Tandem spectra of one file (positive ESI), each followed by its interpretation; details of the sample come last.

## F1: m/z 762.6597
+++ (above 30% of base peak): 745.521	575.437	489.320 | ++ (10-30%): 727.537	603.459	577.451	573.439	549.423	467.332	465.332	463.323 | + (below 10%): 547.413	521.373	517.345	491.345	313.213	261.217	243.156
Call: The ion is C47H88NO6+. A better scan would help confirm this. Much of the strong signal is not assigned to this ion. tR 25.6 min.

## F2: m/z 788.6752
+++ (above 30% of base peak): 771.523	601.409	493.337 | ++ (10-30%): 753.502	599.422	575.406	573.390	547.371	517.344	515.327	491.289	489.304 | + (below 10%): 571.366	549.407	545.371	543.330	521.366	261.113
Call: Ion formula probably C49H90NO6+. Much of the strong signal is not assigned to this ion. tR 25.6 min.

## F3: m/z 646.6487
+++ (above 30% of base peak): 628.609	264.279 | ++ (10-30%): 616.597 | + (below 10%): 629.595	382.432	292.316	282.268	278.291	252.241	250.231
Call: The ion is C43H84NO2+. A better scan would help confirm this. tR 25.6 min.

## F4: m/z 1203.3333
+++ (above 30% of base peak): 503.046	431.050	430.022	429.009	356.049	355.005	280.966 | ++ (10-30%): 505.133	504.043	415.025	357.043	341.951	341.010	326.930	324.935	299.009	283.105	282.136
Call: Reads as siloxane background ion. A better scan would help confirm this. Confidence 0.93. tR 25.7 min.

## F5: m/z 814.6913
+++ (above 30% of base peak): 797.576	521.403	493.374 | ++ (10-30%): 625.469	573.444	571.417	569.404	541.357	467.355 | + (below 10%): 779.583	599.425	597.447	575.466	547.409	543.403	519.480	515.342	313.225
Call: The ion is C51H92NO6+. A better scan would help confirm this. Much of the strong signal is not assigned to this ion. tR 25.8 min.

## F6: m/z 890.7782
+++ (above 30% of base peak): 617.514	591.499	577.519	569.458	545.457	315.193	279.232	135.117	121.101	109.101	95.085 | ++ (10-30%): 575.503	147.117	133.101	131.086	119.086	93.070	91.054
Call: Fragment formulas: 617.514 C39H69O5+, 591.499 C37H67O5+, 577.519 C37H69O4+. Ion formula probably C55H104NO7+. tR 25.8 min.

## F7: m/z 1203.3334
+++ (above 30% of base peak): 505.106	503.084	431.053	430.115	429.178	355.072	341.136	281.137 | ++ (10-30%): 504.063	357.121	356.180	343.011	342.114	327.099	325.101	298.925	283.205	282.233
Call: Reads as siloxane background ion. A better scan would help confirm this. Confidence 0.93. tR 25.8 min.

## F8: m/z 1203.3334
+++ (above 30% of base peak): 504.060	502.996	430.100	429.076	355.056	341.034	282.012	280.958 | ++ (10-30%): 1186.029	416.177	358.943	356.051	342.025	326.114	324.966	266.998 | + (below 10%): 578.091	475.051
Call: Reads as siloxane background ion. A better scan would help confirm this. Confidence 0.93. tR 25.9 min.

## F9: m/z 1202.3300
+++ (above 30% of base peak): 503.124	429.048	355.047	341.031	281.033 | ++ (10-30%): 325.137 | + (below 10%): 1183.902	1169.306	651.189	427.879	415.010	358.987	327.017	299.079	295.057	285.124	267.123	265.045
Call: Reads as siloxane background ion. A better scan would help confirm this. Confidence 0.93. tR 25.9 min.

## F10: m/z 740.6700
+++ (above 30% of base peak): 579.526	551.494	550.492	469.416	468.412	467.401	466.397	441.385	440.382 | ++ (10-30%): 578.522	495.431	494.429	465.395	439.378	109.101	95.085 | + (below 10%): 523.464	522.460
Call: Fragments with one fitting formula: 109.101 C8H13+, 95.085 C7H11+. tR 25.9 min.

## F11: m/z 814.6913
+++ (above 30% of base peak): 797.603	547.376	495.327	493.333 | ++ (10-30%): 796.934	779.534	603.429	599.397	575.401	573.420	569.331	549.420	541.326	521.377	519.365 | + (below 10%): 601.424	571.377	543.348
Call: Ion formula probably C51H92NO6+. A better scan would help confirm this. Much of the strong signal is not assigned to this ion. tR 25.9 min.

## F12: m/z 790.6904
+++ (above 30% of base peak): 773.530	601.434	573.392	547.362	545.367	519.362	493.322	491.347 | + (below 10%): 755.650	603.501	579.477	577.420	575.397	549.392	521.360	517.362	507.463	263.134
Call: The ion is C49H92NO6+. A better scan would help confirm this. Much of the strong signal is not assigned to this ion. tR 26.0 min.

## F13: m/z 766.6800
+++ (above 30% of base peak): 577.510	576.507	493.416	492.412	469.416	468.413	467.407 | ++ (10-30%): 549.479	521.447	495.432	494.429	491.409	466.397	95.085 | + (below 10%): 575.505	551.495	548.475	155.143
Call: Ion formula probably C47H90NO6+. The selected precursor is its M+2 isotope peak. tR 26.0 min.

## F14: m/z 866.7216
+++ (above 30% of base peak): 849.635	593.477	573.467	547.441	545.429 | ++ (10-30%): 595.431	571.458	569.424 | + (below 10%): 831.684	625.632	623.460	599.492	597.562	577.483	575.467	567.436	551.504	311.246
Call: Main product ions: 831.684 C55H91O5+, 597.562 C41H73O2+, 593.477 C36H65O6+, 575.467 C36H63O5+, 551.504 C35H67O4+. Ion formula probably C55H96NO6+. Much of the strong signal is not assigned to this ion. tR 26.0 min.

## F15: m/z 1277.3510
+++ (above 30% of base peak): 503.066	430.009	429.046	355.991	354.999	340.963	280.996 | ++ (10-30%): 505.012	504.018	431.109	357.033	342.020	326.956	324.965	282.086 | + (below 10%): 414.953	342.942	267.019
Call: Reads as siloxane background ion. A better scan would help confirm this. Confidence 0.93. tR 26.0 min.

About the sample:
Organism: Homo sapiens
Acquired on: LTQ Velos ETD
Study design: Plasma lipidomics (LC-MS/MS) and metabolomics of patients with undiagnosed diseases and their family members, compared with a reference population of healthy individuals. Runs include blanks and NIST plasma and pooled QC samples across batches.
Material: blood plasma
Method: LC-MS/MS lipidomics, positive mode
Clinical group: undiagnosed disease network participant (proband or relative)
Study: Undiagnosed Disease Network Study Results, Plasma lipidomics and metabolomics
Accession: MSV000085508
